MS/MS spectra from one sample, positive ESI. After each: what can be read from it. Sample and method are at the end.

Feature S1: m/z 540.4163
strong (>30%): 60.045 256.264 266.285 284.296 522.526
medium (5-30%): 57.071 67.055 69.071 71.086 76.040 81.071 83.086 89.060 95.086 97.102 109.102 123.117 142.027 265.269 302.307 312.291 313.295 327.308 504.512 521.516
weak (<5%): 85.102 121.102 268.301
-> Assigned ions: 284.296 C18H38NO+, 266.285 C18H36N+, 256.264 C16H34NO+, 95.086 C7H11+, 81.071 C6H9+, 60.045 C2H6NO+. Ion formula probably C31H59NO4P+. Estimated probability 0.53. It comes off at 13.5 min.
Structure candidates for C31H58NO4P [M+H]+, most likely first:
- 0.14 CCC(CCC(C)C1CCC2C3CCC4CC(OP(=O)(O)OCCN)CCC4(C)C3CCC12C)C(C)C
- 0.86 not listed

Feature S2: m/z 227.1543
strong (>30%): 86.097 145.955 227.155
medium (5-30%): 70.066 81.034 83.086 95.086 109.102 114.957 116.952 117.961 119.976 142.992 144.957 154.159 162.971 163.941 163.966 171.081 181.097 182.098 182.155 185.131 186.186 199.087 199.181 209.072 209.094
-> Precursor loses C2H7N to 182.098. Fragments with one fitting formula: 109.102 C8H13+, 95.086 C7H11+, 86.097 C5H12N+, 83.086 C6H11+. Formula: undetermined. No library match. It comes off at 13.5 min.

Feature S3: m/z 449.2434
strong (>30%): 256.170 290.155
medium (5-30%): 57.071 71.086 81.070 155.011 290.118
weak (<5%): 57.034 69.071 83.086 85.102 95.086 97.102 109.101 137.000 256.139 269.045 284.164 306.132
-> Fragments with one fitting formula: 81.070 C6H9+, 71.086 C5H11+, 57.071 C4H9+. Formula: undetermined. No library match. It comes off at 13.5 min.

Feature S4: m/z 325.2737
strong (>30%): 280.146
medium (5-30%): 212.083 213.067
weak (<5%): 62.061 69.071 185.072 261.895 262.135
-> The ion is C20H37O3+. This scan alone may not settle the call. Much of the strong signal is not assigned to this ion. It comes off at 13.5 min.

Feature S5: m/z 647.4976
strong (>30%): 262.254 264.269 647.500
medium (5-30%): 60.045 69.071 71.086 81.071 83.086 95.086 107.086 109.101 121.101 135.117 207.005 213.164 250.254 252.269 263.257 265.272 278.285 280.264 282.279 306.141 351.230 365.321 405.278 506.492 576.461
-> Fragments with one fitting formula: 109.101 C8H13+, 95.086 C7H11+, 83.086 C6H11+, 81.071 C6H9+, 69.071 C5H9+. Formula: undetermined. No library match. It comes off at 13.5 min.

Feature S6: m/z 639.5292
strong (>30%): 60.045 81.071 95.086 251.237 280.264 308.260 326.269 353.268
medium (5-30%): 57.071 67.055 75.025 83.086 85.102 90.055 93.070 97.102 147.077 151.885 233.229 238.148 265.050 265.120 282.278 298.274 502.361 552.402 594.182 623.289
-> Fragments with one fitting formula: 147.077 C5H11N2O3+, 97.102 C7H13+, 95.086 C7H11+, 81.071 C6H9+, 67.055 C5H7+. Formula: undetermined. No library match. It comes off at 13.5 min.

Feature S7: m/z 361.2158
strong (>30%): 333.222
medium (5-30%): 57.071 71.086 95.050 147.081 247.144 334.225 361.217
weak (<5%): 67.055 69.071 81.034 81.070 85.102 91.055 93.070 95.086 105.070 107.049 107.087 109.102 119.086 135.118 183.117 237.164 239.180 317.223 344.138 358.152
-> Precursor loses CO to 333.222. Fragments with one fitting formula: 147.081 C10H11O+, 95.050 C6H7O+, 71.086 C5H11+. Tentative formulas, best first: C25H29O2+ (score 0.71, explains 71%); C17H33N2O4S+ (score 0.12, explains 67%). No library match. It comes off at 13.5 min.

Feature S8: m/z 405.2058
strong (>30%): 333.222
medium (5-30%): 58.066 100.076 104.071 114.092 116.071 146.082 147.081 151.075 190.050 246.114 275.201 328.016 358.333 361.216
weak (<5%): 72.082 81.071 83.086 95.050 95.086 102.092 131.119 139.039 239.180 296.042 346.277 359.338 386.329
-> Ion formula probably C26H29O4+. May be an in-source fragment. It comes off at 13.5 min.

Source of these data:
Source given for the study: cereal vinegar sediment (food)
Instrument: Q Exactive HF-X
Sample: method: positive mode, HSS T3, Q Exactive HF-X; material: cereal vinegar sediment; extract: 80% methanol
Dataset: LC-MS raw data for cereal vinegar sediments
